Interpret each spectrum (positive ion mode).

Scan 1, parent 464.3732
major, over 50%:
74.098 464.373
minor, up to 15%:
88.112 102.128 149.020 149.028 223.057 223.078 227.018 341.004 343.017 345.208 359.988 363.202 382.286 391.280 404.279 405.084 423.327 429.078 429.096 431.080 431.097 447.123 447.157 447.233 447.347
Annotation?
Ion formula probably C28H50NO4+. This scan alone may not settle the call. It comes off at 689 s.

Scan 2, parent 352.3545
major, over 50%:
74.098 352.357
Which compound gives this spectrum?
Ion formula probably C23H46NO+. This scan alone may not settle the call. It comes off at 720 s.

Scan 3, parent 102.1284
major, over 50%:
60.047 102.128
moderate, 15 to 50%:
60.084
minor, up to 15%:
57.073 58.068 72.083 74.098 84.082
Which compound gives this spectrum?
Ion formula probably C6H16N+. It comes off at 697 s.

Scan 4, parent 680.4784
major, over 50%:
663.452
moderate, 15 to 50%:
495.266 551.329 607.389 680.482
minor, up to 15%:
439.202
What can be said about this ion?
[M+NH4]+ of C42H63O4P; probably Tris(2,4-di-tert-butylphenyl)phosphate, CC(C)(C)c1ccc(OP(=O)(Oc2ccc(C(C)(C)C)cc2C(C)(C)C)Oc2ccc(C(C)(C)C)cc2C(C)(C)C)c(C(C)(C)C)c1 or a near isomer. It comes off at 696 s.
Chance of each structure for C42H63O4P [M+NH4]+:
- Tris(2,4-di-tert-butylphenyl)phosphate, CC(C)(C)c1ccc(OP(=O)(Oc2ccc(C(C)(C)C)cc2C(C)(C)C)Oc2ccc(C(C)(C)C)cc2C(C)(C)C)c(C(C)(C)C)c1 (0.36)
- tris(3,5-ditert-butylphenyl) phosphate, CC(C)(C)c1cc(OP(=O)(Oc2cc(C(C)(C)C)cc(C(C)(C)C)c2)Oc2cc(C(C)(C)C)cc(C(C)(C)C)c2)cc(C(C)(C)C)c1 (0.04)
- something else (0.60)
Peak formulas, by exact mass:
- 680.482 C42H67NO4P+ (precursor)
- 663.452 C42H64O4P+
- 607.389 C38H56O4P+
- 551.329 C34H48O4P+
- 495.266 C30H40O4P+

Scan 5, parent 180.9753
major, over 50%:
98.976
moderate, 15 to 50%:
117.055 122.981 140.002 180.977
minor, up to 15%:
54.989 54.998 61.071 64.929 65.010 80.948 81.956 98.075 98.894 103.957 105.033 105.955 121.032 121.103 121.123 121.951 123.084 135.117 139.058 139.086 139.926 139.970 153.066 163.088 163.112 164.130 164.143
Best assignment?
Likely inorganic or metal-containing ion. It comes off at 674 s.

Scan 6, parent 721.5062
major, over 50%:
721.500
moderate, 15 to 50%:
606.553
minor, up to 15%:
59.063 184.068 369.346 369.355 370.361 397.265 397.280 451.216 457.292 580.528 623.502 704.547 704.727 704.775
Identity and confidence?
Ion formula probably C44H70N2O4P+. Another ion of the same compound would help confirm this. It comes off at 672 s.

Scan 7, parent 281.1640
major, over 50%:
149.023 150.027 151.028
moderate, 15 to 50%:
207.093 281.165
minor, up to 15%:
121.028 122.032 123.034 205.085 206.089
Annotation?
Ion formula probably C16H23O4+. The selected precursor is its M+2 isotope peak. It comes off at 687 s.

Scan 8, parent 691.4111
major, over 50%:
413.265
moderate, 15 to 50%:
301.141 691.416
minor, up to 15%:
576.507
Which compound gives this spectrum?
Ion formula probably C40H60NaO8+. This scan alone may not settle the call. It comes off at 675 s.
Peak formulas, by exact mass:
- 691.416 C40H60NaO8+ (precursor)
- 413.265 C24H38NaO4+

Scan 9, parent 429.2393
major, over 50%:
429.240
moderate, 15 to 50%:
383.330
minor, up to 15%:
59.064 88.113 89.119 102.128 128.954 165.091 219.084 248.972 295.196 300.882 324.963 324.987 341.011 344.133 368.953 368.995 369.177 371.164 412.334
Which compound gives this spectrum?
By mass alone: 102.128 C6H16N+, 88.113 C5H14N+. It comes off at 722 s.

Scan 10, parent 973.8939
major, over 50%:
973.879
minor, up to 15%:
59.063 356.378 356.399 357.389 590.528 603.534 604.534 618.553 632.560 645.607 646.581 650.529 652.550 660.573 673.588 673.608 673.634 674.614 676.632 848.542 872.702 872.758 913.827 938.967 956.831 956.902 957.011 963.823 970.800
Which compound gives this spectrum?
Ion formula probably C61H117N2O6+. Another ion of the same compound would help confirm this. It comes off at 666 s.
Peak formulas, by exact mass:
- 973.879 C61H117N2O6+ (precursor)
- 673.634 C41H85O6+
- 673.588 C42H77N2O4+
- 652.550 C39H74NO6+
- 632.560 C40H74NO4+
- 604.534 C38H70NO4+

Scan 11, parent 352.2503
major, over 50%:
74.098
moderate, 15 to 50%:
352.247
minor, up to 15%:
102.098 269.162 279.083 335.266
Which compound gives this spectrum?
Ion formula probably C20H34NO4+. This scan alone may not settle the call. It comes off at 687 s.

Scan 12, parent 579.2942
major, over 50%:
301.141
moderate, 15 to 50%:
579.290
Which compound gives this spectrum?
Ion formula probably C32H44NaO8+. This scan alone may not settle the call. It comes off at 664 s.
Peak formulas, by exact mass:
- 579.290 C32H44NaO8+ (precursor)
- 301.141 C16H22NaO4+

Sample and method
Run details: run type: pooled QC
Title: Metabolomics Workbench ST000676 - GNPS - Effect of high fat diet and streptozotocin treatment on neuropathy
